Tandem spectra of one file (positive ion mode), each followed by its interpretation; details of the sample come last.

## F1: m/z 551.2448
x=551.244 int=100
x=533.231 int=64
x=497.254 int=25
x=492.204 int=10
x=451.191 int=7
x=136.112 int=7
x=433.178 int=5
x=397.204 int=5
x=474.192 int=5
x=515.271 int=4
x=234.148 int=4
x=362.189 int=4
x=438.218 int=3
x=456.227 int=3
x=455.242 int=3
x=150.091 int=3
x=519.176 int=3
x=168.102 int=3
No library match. Tentative formulas, best first: C30H33F2N4O4+, score 0.27. Precursor loses H2O to 533.231. Low-mass fragments fit 136.112 C9H14N+. It comes off at 6.4 min.

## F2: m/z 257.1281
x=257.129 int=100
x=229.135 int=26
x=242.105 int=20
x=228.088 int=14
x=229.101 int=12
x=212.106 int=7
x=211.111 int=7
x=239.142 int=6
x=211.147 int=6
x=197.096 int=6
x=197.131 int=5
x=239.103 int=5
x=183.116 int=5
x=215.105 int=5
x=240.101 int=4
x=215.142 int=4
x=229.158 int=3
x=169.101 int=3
Composition C15H17N2O2+; not identified further. It comes off at 6.4 min.

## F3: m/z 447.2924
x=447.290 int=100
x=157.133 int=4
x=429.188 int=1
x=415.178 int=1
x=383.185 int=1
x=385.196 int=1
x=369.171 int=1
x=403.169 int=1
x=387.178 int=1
Best ion formula, uncertain: C21H44NaO8+. Another ion of the same compound would help confirm this. It comes off at 6.4 min.

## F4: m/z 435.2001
x=435.203 int=100 id=C23H31O8+ (precursor)
x=417.190 int=8 id=C23H29O7+ (loss of H2O)
x=403.131 int=6
x=403.176 int=5 id=C22H27O7+ (loss of CH4O)
x=391.166 int=5
x=371.186 int=4 id=C22H27O5+ (loss of CH2O2 + H2O)
x=357.169 int=4 id=C21H25O5+ (loss of C2H6O3)
x=339.158 int=4 id=C21H23O4+ (loss of C2H8O4)
x=311.162 int=4 id=C20H23O3+
x=343.154 int=3 id=C20H23O5+ (loss of C3H8O3)
x=389.196 int=3 id=C22H29O6+ (loss of CH2O2)
x=285.147 int=3 id=C18H21O3+
x=375.181 int=3 id=C21H27O6+ (loss of C2H4O2)
x=109.064 int=3 id=C7H9O+
x=181.085 int=3 id=C10H13O3+
x=329.137 int=3 id=C19H21O5+
x=165.091 int=3 id=C10H13O2+
x=297.147 int=3 id=C19H21O3+
Likely formula C23H30O8 ([M+H]+, ion C23H31O8+). Estimated probability 0.83. It comes off at 6.5 min.

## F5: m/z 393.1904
x=393.187 int=100 id=C21H29O7+ (precursor)
x=375.178 int=17 id=C21H27O6+ (loss of H2O)
x=315.157 int=10 id=C19H23O4+ (loss of C2H6O3)
x=361.128 int=9
x=343.151 int=8 id=C20H23O5+ (loss of CH6O2)
x=361.159 int=8
x=333.137 int=8
x=333.164 int=8
x=349.160 int=7
x=347.183 int=7 id=C20H27O5+ (loss of CH2O2)
x=301.141 int=7 id=C18H21O4+ (loss of C3H8O3)
x=273.146 int=7 id=C17H21O3+
x=287.161 int=6
x=329.173 int=6 id=C20H25O4+ (loss of CH2O2 + H2O)
x=375.133 int=6
x=297.146 int=5 id=C19H21O3+ (loss of C2H8O4)
x=245.116 int=5 id=C15H17O3+
x=255.136 int=5 id=C17H19O2+
Likely formula C21H28O7 ([M+H]+, ion C21H29O7+). Estimated probability 0.79. It comes off at 6.6 min.

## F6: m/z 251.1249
x=251.124 int=100 id=C12H20NaO4+ (precursor)
x=191.106 int=8 id=C12H15O2+ (loss of H5NaO2)
x=223.132 int=6
x=191.070 int=5
x=219.101 int=4
x=233.115 int=4 id=C12H18NaO3+ (loss of H2O)
x=205.121 int=4
x=177.090 int=3 id=C11H13O2+ (loss of CH7NaO2)
x=163.075 int=3 id=C10H11O2+ (loss of C2H9NaO2)
x=209.116 int=3 id=C12H17O3+ (loss of H3NaO)
x=173.096 int=3 id=C12H13O+ (loss of H7NaO3)
x=149.096 int=2 id=C10H13O+
x=233.151 int=2
x=223.111 int=2
x=163.112 int=2 id=C11H15O+ (loss of CH5NaO3)
x=201.091 int=2
x=167.070 int=2 id=C9H11O3+ (loss of C3H9NaO)
x=145.101 int=2 id=C11H13+
Best ion formula, uncertain: C12H20NaO4+. The call may need more than this one scan. Estimated probability 0.59. It comes off at 6.6 min.

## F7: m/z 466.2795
x=448.268 int=100 id=C25H38NO6+ (loss of H2O)
x=466.279 int=48 id=C25H40NO7+ (precursor)
x=416.315 int=16
x=110.096 int=8 id=C7H12N+
x=142.086 int=8 id=C7H12NO2+
x=234.148 int=7 id=C14H20NO2+
x=434.325 int=7
x=102.054 int=6 id=C4H8NO2+
x=347.221 int=3
x=222.148 int=3
x=333.203 int=2
x=431.244 int=2
x=124.075 int=2
x=138.127 int=1
x=128.069 int=1
x=301.177 int=1
x=398.303 int=1
x=434.180 int=1
Best ion formula, uncertain: C25H40NO7+. Estimated probability 0.70. It comes off at 6.6 min.

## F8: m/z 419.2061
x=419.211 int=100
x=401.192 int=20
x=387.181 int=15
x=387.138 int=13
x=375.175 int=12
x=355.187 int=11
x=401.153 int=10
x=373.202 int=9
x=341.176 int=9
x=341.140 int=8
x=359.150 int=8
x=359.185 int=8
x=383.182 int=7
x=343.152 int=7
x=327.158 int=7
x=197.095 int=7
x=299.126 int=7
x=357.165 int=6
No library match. No confident formula. Precursor loses CH4O to 387.181, 2 H2O to 383.182, C2H4O2 to 359.185, CH2O2 + H2O to 355.187. It comes off at 6.6 min.

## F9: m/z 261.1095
x=261.107 int=100 id=C13H18NaO4+ (precursor)
x=243.137 int=7
x=201.127 int=6
x=201.090 int=6 id=C13H13O2+ (loss of H5NaO2)
x=215.142 int=4
x=187.111 int=4 id=C13H15O+ (loss of H3NaO3)
x=215.105 int=4
x=229.084 int=3 id=C12H14NaO3+ (loss of CH4O)
x=243.100 int=3 id=C13H16NaO3+ (loss of H2O)
x=173.095 int=3 id=C12H13O+ (loss of CH5NaO3)
x=233.113 int=3 id=C12H18NaO3+ (loss of CO)
x=219.136 int=3
x=229.120 int=3
x=173.132 int=2
x=187.075 int=2 id=C12H11O2+ (loss of CH7NaO2)
x=233.153 int=2
x=159.116 int=2 id=C12H15+
x=205.086 int=2 id=C12H13O3+ (loss of CH5NaO)
Likely formula C13H18O4 ([M+Na]+, ion C13H18NaO4+). A better scan would help confirm this. Estimated probability 0.83. It comes off at 6.6 min.

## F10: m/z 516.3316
x=516.328 int=100 id=C30H46NO6+ (precursor)
x=498.316 int=56 id=C30H44NO5+ (loss of H2O)
x=266.174 int=26 id=C15H24NO3+
x=175.110 int=5 id=C12H15O+
x=442.324 int=3
x=83.963 int=3
x=264.157 int=3 id=C15H22NO3+
x=412.312 int=3
x=167.070 int=3 id=C9H11O3+
x=372.419 int=3
x=414.464 int=3
x=134.936 int=3
x=463.269 int=3
x=81.867 int=3
x=85.077 int=2
x=68.995 int=2
Best ion formula, uncertain: C30H46NO6+. Estimated probability 0.78. It comes off at 6.7 min.

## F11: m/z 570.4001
x=570.399 int=100 id=C31H56NO8+ (precursor)
x=552.388 int=51 id=C31H54NO7+ (loss of H2O)
x=534.377 int=26 id=C31H52NO6+ (loss of 2 H2O)
x=496.362 int=15 id=C28H50NO6+ (loss of C3H6O2)
x=156.101 int=12 id=C8H14NO2+
x=310.200 int=10 id=C17H28NO4+
x=478.351 int=8 id=C28H48NO5+ (loss of C3H8O3)
x=328.210 int=7 id=C17H30NO5+
x=516.367 int=5 id=C31H50NO5+ (loss of 3 H2O)
x=284.184 int=4 id=C15H26NO4+
x=322.235 int=4 id=C19H32NO3+
x=460.340 int=3 id=C28H46NO4+
x=338.231 int=2 id=C19H32NO4+
x=196.133 int=2 id=C11H18NO2+
x=236.163 int=2 id=C14H22NO2+
x=292.190 int=2 id=C17H26NO3+
x=254.174 int=2 id=C14H24NO3+
x=302.192 int=2
Likely formula C31H55NO8 ([M+H]+, ion C31H56NO8+). Estimated probability 0.75. It comes off at 6.7 min.

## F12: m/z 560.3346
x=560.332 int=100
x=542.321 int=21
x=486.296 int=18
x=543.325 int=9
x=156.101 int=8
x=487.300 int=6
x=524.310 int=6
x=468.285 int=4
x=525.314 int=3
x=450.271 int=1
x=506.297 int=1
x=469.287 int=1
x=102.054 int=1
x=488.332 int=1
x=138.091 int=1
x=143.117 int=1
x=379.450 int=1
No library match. Tentative formulas, best first: C30H46N3O7+, score 0.09. Precursor loses H2O to 542.321, 2 H2O to 524.310. It comes off at 6.7 min.

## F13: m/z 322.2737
x=254.211 int=100 id=C15H28NO2+ (loss of C5H8)
x=322.273 int=86 id=C20H36NO2+ (precursor)
x=252.195 int=50 id=C15H26NO2+ (loss of C5H10)
x=186.148 int=44 id=C10H20NO2+
x=184.133 int=40 id=C10H18NO2+
x=130.086 int=31 id=C6H12NO2+
x=118.086 int=30 id=C5H12NO2+
x=69.069 int=22 id=C5H9+
x=198.148 int=18 id=C11H20NO2+
x=101.059 int=14 id=C5H9O2+
x=116.070 int=7 id=C5H10NO2+
x=166.158 int=6 id=C11H20N+
x=84.080 int=3
x=290.140 int=2
x=98.060 int=2
x=304.158 int=2
x=304.191 int=2
x=290.103 int=1
Likely formula C20H35NO2 ([M+H]+, ion C20H36NO2+). Estimated probability 0.88. It comes off at 6.7 min.

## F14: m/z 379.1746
x=379.172 int=100 id=C20H27O7+ (precursor)
x=347.146 int=9 id=C19H23O6+ (loss of CH4O)
x=361.162 int=8 id=C20H25O6+ (loss of H2O)
x=333.167 int=7 id=C19H25O5+ (loss of CH2O2)
x=319.152 int=6 id=C18H23O5+ (loss of C2H4O2)
x=315.159 int=6 id=C19H23O4+ (loss of CH2O2 + H2O)
x=301.143 int=6 id=C18H21O4+ (loss of C2H6O3)
x=273.148 int=6 id=C17H21O3+
x=361.203 int=6
x=329.138 int=5 id=C19H21O5+ (loss of CH6O2)
x=241.121 int=5 id=C16H17O2+
x=259.130 int=5 id=C16H19O3+
x=287.127 int=5 id=C17H19O4+ (loss of C3H8O3)
x=287.164 int=5 id=C18H23O3+ (loss of C2H4O4)
x=215.107 int=4 id=C14H15O2+
x=255.137 int=4 id=C17H19O2+
x=269.116 int=4 id=C17H17O3+
x=343.153 int=4 id=C20H23O5+ (loss of 2 H2O)
Likely formula C20H26O7 ([M+H]+, ion C20H27O7+). Estimated probability 0.88. It comes off at 6.7 min.

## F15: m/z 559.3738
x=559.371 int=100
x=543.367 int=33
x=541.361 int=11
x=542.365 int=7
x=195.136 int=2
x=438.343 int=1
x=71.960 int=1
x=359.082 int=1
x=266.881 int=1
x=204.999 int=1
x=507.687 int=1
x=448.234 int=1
Best ion formula, uncertain: C32H51N2O6+. A better scan would help confirm this. It comes off at 6.8 min.

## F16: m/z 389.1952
x=389.192 int=100 id=C22H29O6+ (precursor)
x=371.182 int=11 id=C22H27O5+ (loss of H2O)
x=343.188 int=7 id=C21H27O4+ (loss of CH2O2)
x=329.173 int=7 id=C20H25O4+ (loss of C2H4O2)
x=345.164 int=6
x=371.145 int=6
x=357.168 int=6 id=C21H25O5+ (loss of CH4O)
x=329.137 int=6 id=C19H21O5+ (loss of C3H8O)
x=325.178 int=5 id=C21H25O3+ (loss of CH2O2 + H2O)
x=311.163 int=5 id=C20H23O3+ (loss of C2H6O3)
x=297.147 int=5 id=C19H21O3+ (loss of C3H8O3)
x=283.168 int=5 id=C19H23O2+
x=357.130 int=5
x=217.121 int=4 id=C14H17O2+
x=343.152 int=4 id=C20H23O5+ (loss of C2H6O)
x=255.139 int=4 id=C17H19O2+
x=371.220 int=4
x=283.131 int=4 id=C18H19O3+
Likely formula C22H28O6 ([M+H]+, ion C22H29O6+). Estimated probability 0.85. It comes off at 6.8 min.
Chance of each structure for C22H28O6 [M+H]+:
  Quassin, COC1=CC(C)C2CC3OC(=O)CC4C(C)=C(OC)C(=O)C(C2(C)C1=O)C34C 44%
  CCOC1C2=C(C(=O)C(=O)C(C(C)C)=C2O)C23CCCC(C)(C)C2C1OC3=O 12%
  COC1=CC(C)C2CC3OC(=O)C=C4C(C)C5OCOC5C(C43C)C2(C)C1=O 11%
  something else 33%

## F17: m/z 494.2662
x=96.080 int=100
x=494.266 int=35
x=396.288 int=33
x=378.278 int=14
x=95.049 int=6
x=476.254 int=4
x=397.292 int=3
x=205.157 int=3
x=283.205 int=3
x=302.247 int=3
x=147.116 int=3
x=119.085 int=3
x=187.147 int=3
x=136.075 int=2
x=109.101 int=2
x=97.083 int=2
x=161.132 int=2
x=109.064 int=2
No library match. Tentative formulas, best first: C26H41NO6P+, score 0.79. Top candidate: [M+H]+ of C26H40NO6P. Assuming C26H41NO6P+: fragments: 476.254 C26H39NO5P+, 396.288 C26H38NO2+, 96.080 C6H10N+, 95.049 C6H7O+. Precursor loses H3PO4 to 396.288. It comes off at 6.8 min.

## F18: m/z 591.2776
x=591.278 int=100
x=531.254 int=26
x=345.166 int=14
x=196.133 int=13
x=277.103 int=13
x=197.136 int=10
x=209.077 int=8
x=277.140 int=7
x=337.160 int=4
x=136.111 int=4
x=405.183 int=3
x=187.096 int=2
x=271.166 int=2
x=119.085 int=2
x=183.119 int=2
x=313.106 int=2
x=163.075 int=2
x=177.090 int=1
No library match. No confident formula. Precursor loses C2H4O2 to 531.254. Low-mass fragments fit 136.111 C9H14N+, 119.085 C9H11+. It comes off at 6.8 min.

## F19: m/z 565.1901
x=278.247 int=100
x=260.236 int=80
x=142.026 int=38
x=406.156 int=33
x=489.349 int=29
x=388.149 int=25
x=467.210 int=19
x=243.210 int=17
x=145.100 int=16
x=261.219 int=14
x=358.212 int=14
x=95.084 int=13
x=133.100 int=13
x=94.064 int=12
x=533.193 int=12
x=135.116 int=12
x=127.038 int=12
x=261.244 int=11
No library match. No confident formula. Precursor loses H3PO4 to 467.210. Low-mass fragments fit 145.100 C11H13+, 135.116 C10H15+, 94.064 C6H8N+. It comes off at 6.9 min.

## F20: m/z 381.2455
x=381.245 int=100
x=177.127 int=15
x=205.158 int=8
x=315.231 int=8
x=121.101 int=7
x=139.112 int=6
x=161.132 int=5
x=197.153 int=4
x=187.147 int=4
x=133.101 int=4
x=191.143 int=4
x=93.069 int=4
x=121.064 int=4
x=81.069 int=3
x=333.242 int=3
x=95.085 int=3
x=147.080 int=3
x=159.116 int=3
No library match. Tentative formulas, best first: C22H37O3S+, score 0.62. Assuming C22H37O3S+: fragment formulas: 333.242 C21H33O3+, 315.231 C21H31O2+, 205.158 C14H21O+, 197.153 C12H21O2+, 191.143 C13H19O+, 187.147 C14H19+, 177.127 C12H17O+, 161.132 C12H17+, 159.116 C12H15+, 147.080 C10H11O+, 139.112 C9H15O+, 133.101 C10H13+, 121.101 C9H13+, 121.064 C8H9O+, 95.085 C7H11+, 93.069 C7H9+, 81.069 C6H9+. Precursor loses CH4S to 333.242. It comes off at 6.9 min.

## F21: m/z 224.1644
x=224.164 int=100 id=C13H22NO2+ (precursor)
x=206.153 int=35 id=C13H20NO+ (loss of H2O)
x=164.106 int=3 id=C10H14NO+ (loss of C3H8O)
x=178.121 int=1
Likely formula C13H21NO2 ([M+H]+, ion C13H22NO2+). Estimated probability 0.87. It comes off at 7.1 min.

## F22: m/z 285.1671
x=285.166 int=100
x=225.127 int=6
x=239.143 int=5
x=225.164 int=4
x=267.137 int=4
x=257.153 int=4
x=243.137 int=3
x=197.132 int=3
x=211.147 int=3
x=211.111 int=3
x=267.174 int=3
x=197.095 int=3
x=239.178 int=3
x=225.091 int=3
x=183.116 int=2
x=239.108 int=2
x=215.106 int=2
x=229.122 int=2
Probably not a sample metabolite as such: calcium adduct ion, CaC10H28N3O2Na+. Estimated probability 0.51. It comes off at 7.1 min.

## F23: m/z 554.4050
x=554.403 int=100 id=C31H56NO7+ (precursor)
x=536.393 int=48 id=C31H54NO6+ (loss of H2O)
x=312.216 int=37 id=C17H30NO4+
x=518.382 int=31 id=C31H52NO5+ (loss of 2 H2O)
x=537.396 int=26
x=519.385 int=18
x=156.101 int=16 id=C8H14NO2+
x=480.367 int=12 id=C28H50NO5+ (loss of C3H6O2)
x=462.356 int=11 id=C28H48NO4+ (loss of C3H8O3)
x=313.219 int=9
x=284.221 int=9 id=C16H30NO3+
x=500.371 int=7 id=C31H50NO4+ (loss of 3 H2O)
x=481.370 int=7
x=444.346 int=6 id=C28H46NO3+
x=294.205 int=6 id=C17H28NO3+
x=238.180 int=6 id=C14H24NO2+
x=463.360 int=5
x=501.375 int=4 id=C28H53O7+ (loss of C3H3N)
Likely formula C31H55NO7 ([M+H]+, ion C31H56NO7+). Estimated probability 0.75. It comes off at 7.2 min.

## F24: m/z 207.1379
x=207.137 int=100 id=C13H19O2+ (precursor)
x=192.092 int=3
x=189.127 int=3 id=C13H17O+ (loss of H2O)
x=147.080 int=3 id=C10H11O+ (loss of C3H8O)
x=147.116 int=3 id=C11H15+ (loss of C2H4O2)
x=165.127 int=3 id=C11H17O+ (loss of C2H2O)
x=151.075 int=2 id=C9H11O2+ (loss of C4H8)
x=149.096 int=2 id=C10H13O+ (loss of C3H6O)
x=161.132 int=2 id=C12H17+ (loss of CH2O2)
x=161.095 int=2 id=C11H13O+ (loss of C2H6O)
x=133.101 int=2 id=C10H13+ (loss of C3H6O2)
x=179.106 int=2 id=C11H15O2+ (loss of C2H4)
x=179.084 int=2
x=123.080 int=2 id=C8H11O+ (loss of C5H8O)
x=119.085 int=2 id=C9H11+ (loss of C4H8O2)
x=189.090 int=2
x=179.143 int=2 id=C12H19O+ (loss of CO)
x=165.091 int=2 id=C10H13O2+ (loss of C3H6)
Composition C13H19O2+; not identified further. Estimated probability 1.00. It comes off at 7.2 min.

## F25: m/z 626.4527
x=626.451 int=100 id=C37H60N3O5+ (precursor)
x=608.440 int=28 id=C37H58N3O4+ (loss of H2O)
x=609.444 int=9
x=150.127 int=3 id=C10H16N+
x=290.210 int=2 id=C18H28NO2+
x=257.189 int=2 id=C18H25O+
x=590.427 int=1
x=318.205 int=1
x=275.201 int=1
x=272.202 int=1
x=274.217 int=1
x=499.353 int=1
x=300.197 int=1
x=175.113 int=1
x=98.096 int=1
x=177.129 int=1
x=173.097 int=1
Best ion formula, uncertain: C37H60N3O5+. Estimated probability 0.69. It comes off at 7.2 min.

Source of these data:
Source given for the study: environmental samples
Instrument: LTQ Orbitrap Elite
Study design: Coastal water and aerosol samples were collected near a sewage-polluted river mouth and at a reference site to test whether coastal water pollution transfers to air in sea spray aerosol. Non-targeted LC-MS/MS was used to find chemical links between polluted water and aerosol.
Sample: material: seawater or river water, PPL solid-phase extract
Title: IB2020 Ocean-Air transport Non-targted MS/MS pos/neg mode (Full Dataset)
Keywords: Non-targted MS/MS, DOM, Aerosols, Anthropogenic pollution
